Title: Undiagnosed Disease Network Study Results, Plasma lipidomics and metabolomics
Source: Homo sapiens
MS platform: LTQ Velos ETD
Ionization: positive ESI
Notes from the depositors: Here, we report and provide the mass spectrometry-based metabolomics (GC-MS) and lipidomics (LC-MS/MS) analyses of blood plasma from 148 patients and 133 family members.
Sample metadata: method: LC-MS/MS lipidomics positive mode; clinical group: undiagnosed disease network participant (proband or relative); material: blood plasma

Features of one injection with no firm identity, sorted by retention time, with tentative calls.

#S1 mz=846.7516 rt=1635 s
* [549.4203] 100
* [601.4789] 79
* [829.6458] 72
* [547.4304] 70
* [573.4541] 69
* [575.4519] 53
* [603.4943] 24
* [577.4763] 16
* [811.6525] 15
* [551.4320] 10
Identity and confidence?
Tentative composition C53H100NO6+. Some main peaks are unassigned, so the spectrum may be mixed.

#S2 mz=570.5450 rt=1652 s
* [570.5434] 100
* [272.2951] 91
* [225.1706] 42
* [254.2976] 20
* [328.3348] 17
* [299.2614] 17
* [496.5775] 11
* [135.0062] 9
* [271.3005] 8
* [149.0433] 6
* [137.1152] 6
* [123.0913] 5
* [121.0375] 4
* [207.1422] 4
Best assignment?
Tentative composition C35H72NO4+.

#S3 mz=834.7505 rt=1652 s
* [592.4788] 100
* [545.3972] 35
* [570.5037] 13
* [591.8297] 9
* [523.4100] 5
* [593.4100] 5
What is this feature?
Tentative composition C52H100NO6+. Some main peaks are unassigned, so the spectrum may be mixed.

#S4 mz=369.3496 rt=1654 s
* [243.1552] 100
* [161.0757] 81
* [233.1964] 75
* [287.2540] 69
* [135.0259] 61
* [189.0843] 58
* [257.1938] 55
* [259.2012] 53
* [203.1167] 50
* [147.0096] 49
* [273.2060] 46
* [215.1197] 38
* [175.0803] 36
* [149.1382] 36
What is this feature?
Composition C27H45+; not identified further. A better scan would help confirm this. Some main peaks are unassigned, so the spectrum may be mixed.

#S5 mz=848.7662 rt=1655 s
* [549.4745] 100 "C34H63NO4+•"
* [603.5159] 37
* [575.4904] 31 "C36H65NO4+•"
* [577.5009] 23
* [831.6998] 12
Which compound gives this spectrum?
Tentative composition C53H102NO6+. A better scan would help confirm this. (p = 0.78)

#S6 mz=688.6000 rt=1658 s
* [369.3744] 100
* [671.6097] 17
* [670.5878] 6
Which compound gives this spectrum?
Tentative composition C47H78NO2+. A better scan would help confirm this.

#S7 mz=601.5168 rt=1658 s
* [601.5186] 100 "precursor"
* [95.0852] 35 "C7H11+"
* [109.1009] 24 "C8H13+"
* [121.1010] 19 "C9H13+"
* [263.2366] 18 "C18H31O+"
* [135.1167] 17 "C10H15+"
* [123.1166] 15 "C9H15+"
* [265.2522] 14 "C18H33O+"
* [97.1008] 11 "C7H13+"
* [149.1323] 11 "C11H17+"
* [93.0695] 9 "C7H9+"
* [107.0853] 8 "C8H11+"
* [137.1323] 7 "C10H17+"
* [247.2418] 7 "C18H31+"
Which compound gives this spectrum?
Tentative composition C39H69O4+. (p = 0.85)

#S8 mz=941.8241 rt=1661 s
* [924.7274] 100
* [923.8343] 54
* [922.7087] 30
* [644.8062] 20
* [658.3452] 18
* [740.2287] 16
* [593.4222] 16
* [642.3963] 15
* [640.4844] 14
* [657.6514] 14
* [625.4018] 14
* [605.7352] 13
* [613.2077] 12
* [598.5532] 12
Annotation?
Composition C59H109N2O6+; not identified further. Another ion of the same compound would help confirm this.

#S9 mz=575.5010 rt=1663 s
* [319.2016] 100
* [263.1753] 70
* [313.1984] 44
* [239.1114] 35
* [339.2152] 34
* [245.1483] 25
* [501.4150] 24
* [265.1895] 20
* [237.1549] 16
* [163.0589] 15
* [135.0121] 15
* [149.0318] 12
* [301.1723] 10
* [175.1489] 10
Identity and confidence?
Composition C37H67O4+; not identified further. A better scan would help confirm this. Some main peaks are unassigned, so the spectrum may be mixed.

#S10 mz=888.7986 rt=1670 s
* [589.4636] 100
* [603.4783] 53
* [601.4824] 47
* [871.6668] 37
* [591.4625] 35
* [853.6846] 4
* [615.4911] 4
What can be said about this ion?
Tentative composition C56H106NO6+. Some main peaks are unassigned, so the spectrum may be mixed.

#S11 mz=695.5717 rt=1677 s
* [327.2293] 100 "C20H32NaO2+"
* [695.5732] 55 "precursor"
* [328.2328] 18
* [369.3516] 10 "C27H45+"
* [161.1325] 5 "C12H17+"
* [147.1168] 5 "C11H15+"
What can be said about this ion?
Probably CE 20:4, C47H76O2, as [M+Na]+. (p = 0.80)

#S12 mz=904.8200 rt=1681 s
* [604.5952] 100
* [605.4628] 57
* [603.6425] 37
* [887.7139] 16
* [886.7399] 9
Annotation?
Composition C57H108NO6+; not identified further. The selected precursor is its M+2 isotope peak.

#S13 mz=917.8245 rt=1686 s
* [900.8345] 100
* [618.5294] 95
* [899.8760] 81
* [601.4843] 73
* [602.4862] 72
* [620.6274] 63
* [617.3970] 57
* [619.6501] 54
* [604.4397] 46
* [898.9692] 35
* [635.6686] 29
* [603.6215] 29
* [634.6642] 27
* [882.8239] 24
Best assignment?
Tentative composition C57H109N2O6+. Another ion of the same compound would help confirm this.

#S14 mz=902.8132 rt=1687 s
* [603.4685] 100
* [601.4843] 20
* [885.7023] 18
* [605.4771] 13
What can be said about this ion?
Composition C57H108NO6+; not identified further. Some main peaks are unassigned, so the spectrum may be mixed.

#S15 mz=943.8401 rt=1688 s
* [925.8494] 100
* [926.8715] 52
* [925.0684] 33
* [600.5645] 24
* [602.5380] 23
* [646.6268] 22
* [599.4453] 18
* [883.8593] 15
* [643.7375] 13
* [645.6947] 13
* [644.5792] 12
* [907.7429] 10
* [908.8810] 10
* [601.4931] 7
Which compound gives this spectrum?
Tentative composition C59H111N2O6+. Another ion of the same compound would help confirm this.

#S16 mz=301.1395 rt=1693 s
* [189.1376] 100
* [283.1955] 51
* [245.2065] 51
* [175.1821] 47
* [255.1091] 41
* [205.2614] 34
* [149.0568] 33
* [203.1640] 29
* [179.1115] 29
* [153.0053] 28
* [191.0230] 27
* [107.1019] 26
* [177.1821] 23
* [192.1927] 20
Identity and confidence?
Tentative composition C16H22NaO4+. A better scan would help confirm this.

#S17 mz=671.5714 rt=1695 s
* [303.2291] 100 "C18H32NaO2+"
* [671.5735] 86 "precursor"
* [369.3514] 16 "C27H45+"
* [304.2327] 13
* [161.1324] 5 "C12H17+"
* [147.1168] 5 "C11H15+"
Which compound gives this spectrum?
A weak lead: CE 18:2, C45H76O2, [M+Na]+. (p = 0.57)

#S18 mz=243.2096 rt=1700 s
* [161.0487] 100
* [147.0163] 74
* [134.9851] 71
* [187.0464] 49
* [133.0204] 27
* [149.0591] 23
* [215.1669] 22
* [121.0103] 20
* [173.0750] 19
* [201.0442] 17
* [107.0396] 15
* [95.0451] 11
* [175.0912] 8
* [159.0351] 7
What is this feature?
Composition C18H27+; not identified further. A better scan would help confirm this. Some main peaks are unassigned, so the spectrum may be mixed.

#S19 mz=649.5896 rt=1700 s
* [649.5911] 100 "precursor"
* [361.3096] 12 "C24H41O2+"
* [333.2782] 11 "C22H37O2+"
* [373.3096] 11 "C25H41O2+"
* [319.2626] 9 "C21H35O2+"
* [95.0851] 9 "C7H11+"
* [387.3250] 7 "C26H43O2+"
* [321.2785] 7 "C21H37O2+"
* [109.1008] 7 "C8H13+"
* [347.2938] 7 "C23H39O2+"
* [441.3716] 7 "C30H49O2+"
* [149.1323] 6 "C11H17+"
* [135.1167] 6 "C10H15+"
* [341.3197] 6 "C25H41+"
What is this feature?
Tentative composition C45H77O2+. (p = 0.77)

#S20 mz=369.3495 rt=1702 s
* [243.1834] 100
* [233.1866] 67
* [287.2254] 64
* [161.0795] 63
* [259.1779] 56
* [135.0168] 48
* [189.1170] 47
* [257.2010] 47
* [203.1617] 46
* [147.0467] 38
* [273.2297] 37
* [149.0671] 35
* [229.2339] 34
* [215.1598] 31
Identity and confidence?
Tentative composition C27H45+. A better scan would help confirm this. Some main peaks are unassigned, so the spectrum may be mixed.

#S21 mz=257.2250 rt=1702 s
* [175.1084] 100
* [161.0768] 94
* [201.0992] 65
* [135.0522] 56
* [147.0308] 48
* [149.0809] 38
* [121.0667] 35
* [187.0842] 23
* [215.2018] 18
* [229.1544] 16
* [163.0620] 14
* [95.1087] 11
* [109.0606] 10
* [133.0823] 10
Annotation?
Composition C19H29+; not identified further. A better scan would help confirm this. Some main peaks are unassigned, so the spectrum may be mixed.

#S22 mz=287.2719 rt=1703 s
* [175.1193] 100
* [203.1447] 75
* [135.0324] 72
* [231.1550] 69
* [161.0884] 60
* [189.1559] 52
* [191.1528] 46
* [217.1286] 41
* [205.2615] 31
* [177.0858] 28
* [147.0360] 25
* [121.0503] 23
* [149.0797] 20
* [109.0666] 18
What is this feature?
Composition C21H35+; not identified further. A better scan would help confirm this. Some main peaks are unassigned, so the spectrum may be mixed.

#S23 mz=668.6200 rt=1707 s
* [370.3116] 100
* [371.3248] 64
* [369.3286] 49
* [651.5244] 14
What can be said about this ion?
Tentative composition C41H82NO5+. A better scan would help confirm this. Some main peaks are unassigned, so the spectrum may be mixed.

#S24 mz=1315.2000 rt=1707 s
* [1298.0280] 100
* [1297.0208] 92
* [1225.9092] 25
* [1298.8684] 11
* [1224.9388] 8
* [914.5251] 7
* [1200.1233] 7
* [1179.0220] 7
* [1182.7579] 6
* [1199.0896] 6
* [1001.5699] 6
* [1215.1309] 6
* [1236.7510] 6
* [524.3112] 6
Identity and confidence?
Tentative composition C90H156NO4+. Another ion of the same compound would help confirm this. Some main peaks are unassigned, so the spectrum may be mixed.

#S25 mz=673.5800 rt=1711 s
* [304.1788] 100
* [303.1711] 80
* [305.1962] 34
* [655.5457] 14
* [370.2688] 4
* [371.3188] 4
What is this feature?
A weak lead: CE 18:2, C45H76O2, [M+Na]+. The selected precursor is its M+2 isotope peak. (p = 0.50)

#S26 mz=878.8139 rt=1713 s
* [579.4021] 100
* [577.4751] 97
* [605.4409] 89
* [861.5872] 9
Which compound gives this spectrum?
Tentative composition C55H108NO6+. Some main peaks are unassigned, so the spectrum may be mixed.

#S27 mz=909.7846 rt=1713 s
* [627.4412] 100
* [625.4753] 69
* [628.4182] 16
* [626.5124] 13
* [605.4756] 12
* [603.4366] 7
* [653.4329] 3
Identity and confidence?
Composition C57H106NaO6+; not identified further. A better scan would help confirm this.

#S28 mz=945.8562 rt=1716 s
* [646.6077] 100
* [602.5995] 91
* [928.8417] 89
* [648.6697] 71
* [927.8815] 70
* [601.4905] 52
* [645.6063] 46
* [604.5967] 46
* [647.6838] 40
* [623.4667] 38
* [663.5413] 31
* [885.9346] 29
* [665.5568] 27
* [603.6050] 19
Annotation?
Tentative composition C59H113N2O6+. Another ion of the same compound would help confirm this.

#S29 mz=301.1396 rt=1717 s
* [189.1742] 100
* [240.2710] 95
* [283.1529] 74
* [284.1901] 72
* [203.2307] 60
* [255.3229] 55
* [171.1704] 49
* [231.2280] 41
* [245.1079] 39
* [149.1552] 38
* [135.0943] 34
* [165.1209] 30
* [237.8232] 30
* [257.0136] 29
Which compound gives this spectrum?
Tentative composition C16H22NaO4+. A better scan would help confirm this.
